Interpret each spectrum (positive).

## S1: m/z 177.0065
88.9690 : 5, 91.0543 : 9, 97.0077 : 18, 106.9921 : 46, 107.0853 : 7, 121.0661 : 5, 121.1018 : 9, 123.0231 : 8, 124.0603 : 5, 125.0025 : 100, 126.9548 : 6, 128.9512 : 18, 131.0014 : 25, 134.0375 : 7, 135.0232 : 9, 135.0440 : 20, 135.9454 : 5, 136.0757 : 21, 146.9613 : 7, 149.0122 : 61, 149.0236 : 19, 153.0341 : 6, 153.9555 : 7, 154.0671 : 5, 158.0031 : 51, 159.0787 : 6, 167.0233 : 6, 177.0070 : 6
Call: Likely calcium adduct ion: CaC5H8NO2Na+. RT 237 s.

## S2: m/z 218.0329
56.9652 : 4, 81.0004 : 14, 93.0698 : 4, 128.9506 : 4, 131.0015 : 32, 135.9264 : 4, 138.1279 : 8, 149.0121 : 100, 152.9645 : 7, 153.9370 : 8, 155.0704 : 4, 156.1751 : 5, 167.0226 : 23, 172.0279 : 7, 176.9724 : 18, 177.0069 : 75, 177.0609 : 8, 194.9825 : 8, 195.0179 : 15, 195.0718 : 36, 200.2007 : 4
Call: Reads as metal adduct ion. This scan alone may not settle the call. RT 258 s.

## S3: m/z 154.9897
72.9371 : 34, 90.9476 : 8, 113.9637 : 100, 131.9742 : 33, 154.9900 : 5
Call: Reads as inorganic or metal-containing ion. RT 252 s.

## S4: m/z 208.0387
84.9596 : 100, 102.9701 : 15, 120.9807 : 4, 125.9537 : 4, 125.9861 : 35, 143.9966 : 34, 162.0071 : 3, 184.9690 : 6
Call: Likely calcium adduct ion: CaC7H10N3O2+. RT 256 s.

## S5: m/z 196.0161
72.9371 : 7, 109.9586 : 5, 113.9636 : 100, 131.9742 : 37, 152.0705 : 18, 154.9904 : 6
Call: Likely iron adduct ion: FeC6H10N3O+. RT 237 s.

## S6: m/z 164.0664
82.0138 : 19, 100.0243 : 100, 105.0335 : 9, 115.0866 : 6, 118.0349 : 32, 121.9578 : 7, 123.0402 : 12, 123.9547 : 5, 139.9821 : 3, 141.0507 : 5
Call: Likely magnesium adduct ion: MgC6H10N3O+. RT 242 s.

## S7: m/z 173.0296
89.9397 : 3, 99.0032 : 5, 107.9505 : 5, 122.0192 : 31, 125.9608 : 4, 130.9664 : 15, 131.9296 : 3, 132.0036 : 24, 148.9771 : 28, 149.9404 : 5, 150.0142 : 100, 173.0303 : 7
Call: Reads as inorganic or metal-containing ion. This scan alone may not settle the call. RT 251 s.

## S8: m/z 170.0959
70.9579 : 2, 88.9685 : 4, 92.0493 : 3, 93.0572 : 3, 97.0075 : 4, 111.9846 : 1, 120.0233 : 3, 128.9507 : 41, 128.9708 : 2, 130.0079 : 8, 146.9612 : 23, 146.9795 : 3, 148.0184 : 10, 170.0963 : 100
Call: Ion formula probably C12H12N+. RT 255 s.

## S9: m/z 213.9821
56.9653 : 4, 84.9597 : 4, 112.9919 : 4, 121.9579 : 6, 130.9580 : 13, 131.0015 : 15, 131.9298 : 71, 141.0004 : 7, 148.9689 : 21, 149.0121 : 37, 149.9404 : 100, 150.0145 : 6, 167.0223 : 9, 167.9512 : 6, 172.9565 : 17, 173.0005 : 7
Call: Reads as inorganic or metal-containing ion. RT 236 s.

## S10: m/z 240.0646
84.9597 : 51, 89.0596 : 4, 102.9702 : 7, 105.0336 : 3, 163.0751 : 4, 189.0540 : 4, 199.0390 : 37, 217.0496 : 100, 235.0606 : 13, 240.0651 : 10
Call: Likely calcium adduct ion: CaC8H14N3O3+. RT 248 s.

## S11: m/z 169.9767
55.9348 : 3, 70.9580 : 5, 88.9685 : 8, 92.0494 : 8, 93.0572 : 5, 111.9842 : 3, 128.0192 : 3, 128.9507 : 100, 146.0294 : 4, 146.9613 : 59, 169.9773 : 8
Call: Reads as inorganic or metal-containing ion. RT 261 s.

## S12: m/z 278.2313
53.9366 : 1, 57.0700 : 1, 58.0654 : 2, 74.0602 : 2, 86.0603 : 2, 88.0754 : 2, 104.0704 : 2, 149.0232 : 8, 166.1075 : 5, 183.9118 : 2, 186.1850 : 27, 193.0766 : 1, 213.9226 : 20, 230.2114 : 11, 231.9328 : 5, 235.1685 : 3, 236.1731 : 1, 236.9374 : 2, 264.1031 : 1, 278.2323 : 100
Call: Likely formula C14H31NO4 ([M+H]+, ion C14H32NO4+). Likely class: Organonitrogen compounds. This scan alone may not settle the call. RT 243 s.
Annotated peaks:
- 278.2323 = C14H32NO4+ precursor
- 230.2114 = C13H28NO2+ loss of CH4O2
- 186.1850 = C11H24NO+ loss of C3H8O3
- 166.1075 = C6H16NO4+
- 104.0704 = C4H10NO2+
- 88.0754 = C4H10NO+
- 86.0603 = C4H8NO+
- 74.0602 = C3H8NO+
- 58.0654 = C3H8N+
- 57.0700 = C4H9+
Candidates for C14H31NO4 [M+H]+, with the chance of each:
- CCCCCCCC[N+]([O-])(CCO)CCOCCO (in silico) 15%
- 3-[2,3-dihydroxypropyl(octyl)amino]propane-1,2-diol, CCCCCCCCN(CC(O)CO)CC(O)CO 3%
- something else 82%

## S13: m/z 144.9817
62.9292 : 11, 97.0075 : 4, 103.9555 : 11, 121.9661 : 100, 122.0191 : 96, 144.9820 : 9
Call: Reads as inorganic or metal-containing ion. This scan alone may not settle the call. RT 247 s.

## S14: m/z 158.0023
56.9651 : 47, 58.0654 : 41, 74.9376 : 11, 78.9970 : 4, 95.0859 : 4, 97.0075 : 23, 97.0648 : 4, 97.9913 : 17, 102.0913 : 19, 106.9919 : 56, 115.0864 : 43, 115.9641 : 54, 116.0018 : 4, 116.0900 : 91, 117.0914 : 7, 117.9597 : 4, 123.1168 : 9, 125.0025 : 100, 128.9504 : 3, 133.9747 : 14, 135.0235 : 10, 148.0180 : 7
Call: Likely calcium adduct ion: CaC6H4N3+. RT 245 s.

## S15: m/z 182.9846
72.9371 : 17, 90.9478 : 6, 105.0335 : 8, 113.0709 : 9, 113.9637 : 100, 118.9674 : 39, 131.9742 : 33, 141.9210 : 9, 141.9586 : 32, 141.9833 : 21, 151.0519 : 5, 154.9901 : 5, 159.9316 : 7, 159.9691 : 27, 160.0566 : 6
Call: Reads as inorganic or metal-containing ion. RT 261 s.

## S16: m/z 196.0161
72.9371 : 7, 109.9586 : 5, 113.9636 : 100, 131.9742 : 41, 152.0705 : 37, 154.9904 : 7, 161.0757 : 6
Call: Likely iron adduct ion: FeC6H10N3O+. RT 261 s.

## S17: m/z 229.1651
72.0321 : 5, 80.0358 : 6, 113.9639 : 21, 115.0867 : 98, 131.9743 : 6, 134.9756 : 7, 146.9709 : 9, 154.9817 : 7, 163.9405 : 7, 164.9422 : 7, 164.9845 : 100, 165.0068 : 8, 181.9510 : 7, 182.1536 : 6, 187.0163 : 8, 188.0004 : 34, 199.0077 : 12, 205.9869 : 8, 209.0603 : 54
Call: The ion is C10H21N4O2+. This scan alone may not settle the call. RT 248 s.

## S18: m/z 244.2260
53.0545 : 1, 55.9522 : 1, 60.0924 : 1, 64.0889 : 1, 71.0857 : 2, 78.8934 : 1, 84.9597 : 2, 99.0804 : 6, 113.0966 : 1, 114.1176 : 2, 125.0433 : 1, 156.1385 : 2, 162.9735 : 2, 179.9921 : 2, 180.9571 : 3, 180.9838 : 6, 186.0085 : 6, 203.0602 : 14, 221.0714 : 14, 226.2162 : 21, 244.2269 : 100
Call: Ion formula probably C14H30NO2+. RT 250 s.

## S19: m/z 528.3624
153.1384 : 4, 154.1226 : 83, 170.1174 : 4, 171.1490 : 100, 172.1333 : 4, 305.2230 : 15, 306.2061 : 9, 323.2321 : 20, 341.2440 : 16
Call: By mass alone: 171.1490 C9H19N2O+, 154.1226 C9H16NO+. Ranked ion formulas (unconfirmed): C27H50N3O7+ (94% of fragment height). RT 261 s.

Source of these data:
Instrument: Q Exactive
Sample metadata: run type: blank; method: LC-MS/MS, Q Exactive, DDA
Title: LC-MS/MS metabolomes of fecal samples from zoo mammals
